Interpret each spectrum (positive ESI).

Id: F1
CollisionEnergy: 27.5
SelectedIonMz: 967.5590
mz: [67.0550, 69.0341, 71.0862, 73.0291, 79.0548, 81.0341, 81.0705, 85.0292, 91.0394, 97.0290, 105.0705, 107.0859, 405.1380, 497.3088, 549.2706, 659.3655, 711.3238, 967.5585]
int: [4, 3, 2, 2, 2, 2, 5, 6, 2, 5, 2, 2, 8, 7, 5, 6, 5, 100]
Low-mass fragments fit 107.0859 C8H11+, 105.0705 C8H9+, 97.0290 C5H5O2+, 91.0394 C3H7O3+, 85.0292 C4H5O2+, 81.0705 C6H9+, 81.0341 C5H5O+, 79.0548 C6H7+, 73.0291 C3H5O2+, 71.0862 C5H11+, 69.0341 C4H5O+, 67.0550 C5H7+. No formula scored well. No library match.

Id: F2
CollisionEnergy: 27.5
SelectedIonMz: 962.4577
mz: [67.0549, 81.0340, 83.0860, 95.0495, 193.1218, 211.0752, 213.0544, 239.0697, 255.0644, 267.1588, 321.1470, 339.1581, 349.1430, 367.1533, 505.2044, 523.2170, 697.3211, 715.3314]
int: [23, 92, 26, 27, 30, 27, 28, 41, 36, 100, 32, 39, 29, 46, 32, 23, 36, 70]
Low-mass fragments fit 95.0495 C6H7O+, 83.0860 C6H11+, 81.0340 C5H5O+, 67.0549 C5H7+. No formula scored well. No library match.

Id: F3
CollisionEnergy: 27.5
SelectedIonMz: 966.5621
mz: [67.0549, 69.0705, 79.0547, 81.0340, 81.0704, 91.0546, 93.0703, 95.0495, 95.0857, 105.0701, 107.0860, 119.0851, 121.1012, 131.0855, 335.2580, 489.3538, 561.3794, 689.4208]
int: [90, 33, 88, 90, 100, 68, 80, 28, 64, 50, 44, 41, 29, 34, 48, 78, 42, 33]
Best ion formula, uncertain: C47H84NO19+. (p = 0.59).
Peak formulas, by exact mass: 561.3794 = C33H53O7+ | 489.3538 = C37H45+ | 335.2580 = C21H35O3+ | 131.0855 = C10H11+ | 121.1012 = C9H13+ | 119.0851 = C9H11+ | 107.0860 = C8H11+ | 105.0701 = C8H9+ | 95.0857 = C7H11+ | 95.0495 = C6H7O+ | 93.0703 = C7H9+ | 91.0546 = C7H7+ | 81.0704 = C6H9+ | 81.0340 = C5H5O+ | 79.0547 = C6H7+ | 69.0705 = C5H9+ | 67.0549 = C5H7+

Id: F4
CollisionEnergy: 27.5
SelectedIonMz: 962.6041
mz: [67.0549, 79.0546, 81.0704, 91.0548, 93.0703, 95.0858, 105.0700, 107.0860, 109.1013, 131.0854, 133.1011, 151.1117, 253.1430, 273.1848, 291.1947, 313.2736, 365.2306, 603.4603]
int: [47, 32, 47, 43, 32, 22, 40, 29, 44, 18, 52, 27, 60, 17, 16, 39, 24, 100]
Best ion formula, uncertain: C49H88NO17+. (p = 0.59).
Peak formulas, by exact mass: 603.4603 = C37H63O6+ | 313.2736 = C19H37O3+ | 291.1947 = C18H27O3+ | 273.1848 = C18H25O2+ | 253.1430 = C14H21O4+ | 151.1117 = C10H15O+ | 133.1011 = C10H13+ | 131.0854 = C10H11+ | 109.1013 = C8H13+ | 107.0860 = C8H11+ | 105.0700 = C8H9+ | 95.0858 = C7H11+ | 93.0703 = C7H9+ | 91.0548 = C7H7+ | 81.0704 = C6H9+ | 79.0546 = C6H7+ | 67.0549 = C5H7+

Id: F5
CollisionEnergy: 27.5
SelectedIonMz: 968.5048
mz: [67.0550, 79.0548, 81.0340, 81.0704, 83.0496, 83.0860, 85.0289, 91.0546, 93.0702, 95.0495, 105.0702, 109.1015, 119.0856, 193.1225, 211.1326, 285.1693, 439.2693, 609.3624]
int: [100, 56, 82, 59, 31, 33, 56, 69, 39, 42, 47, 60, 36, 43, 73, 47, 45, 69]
Low-mass fragments fit 119.0856 C9H11+, 109.1015 C8H13+, 105.0702 C8H9+, 95.0495 C6H7O+, 93.0702 C7H9+, 91.0546 C7H7+, 85.0289 C4H5O2+, 83.0860 C6H11+, 83.0496 C5H7O+, 81.0704 C6H9+, 81.0340 C5H5O+, 79.0548 C6H7+, 67.0550 C5H7+. Often a marker: 91.0546 (benzyl or tropylium); isomers are possible. No formula scored well. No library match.

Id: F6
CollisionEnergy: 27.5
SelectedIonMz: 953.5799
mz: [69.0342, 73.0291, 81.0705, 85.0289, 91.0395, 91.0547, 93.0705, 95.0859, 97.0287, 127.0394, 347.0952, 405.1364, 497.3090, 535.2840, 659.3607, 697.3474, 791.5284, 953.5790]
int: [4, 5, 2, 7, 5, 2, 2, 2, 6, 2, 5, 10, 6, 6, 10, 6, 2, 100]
Mass differences fit C6H10O5 to 791.5284. Low-mass fragments fit 127.0394 C6H7O3+, 97.0287 C5H5O2+, 95.0859 C7H11+, 93.0705 C7H9+, 91.0547 C7H7+, 91.0395 C3H7O3+, 85.0289 C4H5O2+, 81.0705 C6H9+, 73.0291 C3H5O2+, 69.0342 C4H5O+. Often a marker: 91.0547 (benzyl or tropylium); isomers are possible. No formula scored well. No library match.

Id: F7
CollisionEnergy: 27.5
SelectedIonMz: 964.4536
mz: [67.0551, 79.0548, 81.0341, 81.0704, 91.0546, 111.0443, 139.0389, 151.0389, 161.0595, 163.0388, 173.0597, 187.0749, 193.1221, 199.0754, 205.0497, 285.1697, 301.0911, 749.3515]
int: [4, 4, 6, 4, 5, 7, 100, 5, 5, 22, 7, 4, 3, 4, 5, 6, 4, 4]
Low-mass fragments fit 139.0389 C7H7O3+, 111.0443 C6H7O2+, 91.0546 C7H7+, 81.0341 C5H5O+. No formula scored well. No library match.

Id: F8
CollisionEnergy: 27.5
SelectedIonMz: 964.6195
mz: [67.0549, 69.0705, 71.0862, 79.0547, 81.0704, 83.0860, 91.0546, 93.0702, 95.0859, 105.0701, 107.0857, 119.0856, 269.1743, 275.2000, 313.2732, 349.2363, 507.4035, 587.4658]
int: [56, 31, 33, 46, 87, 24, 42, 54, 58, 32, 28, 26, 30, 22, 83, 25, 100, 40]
Low-mass fragments fit 119.0856 C9H11+, 107.0857 C8H11+, 105.0701 C8H9+, 95.0859 C7H11+, 93.0702 C7H9+, 91.0546 C7H7+, 83.0860 C6H11+, 81.0704 C6H9+, 79.0547 C6H7+, 71.0862 C5H11+, 69.0705 C5H9+, 67.0549 C5H7+. Often a marker: 91.0546 (benzyl or tropylium); isomers are possible. No formula scored well. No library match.

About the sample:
Organism listed for the study: Cercis glabra
Mass spectrometer: Q Exactive
Study: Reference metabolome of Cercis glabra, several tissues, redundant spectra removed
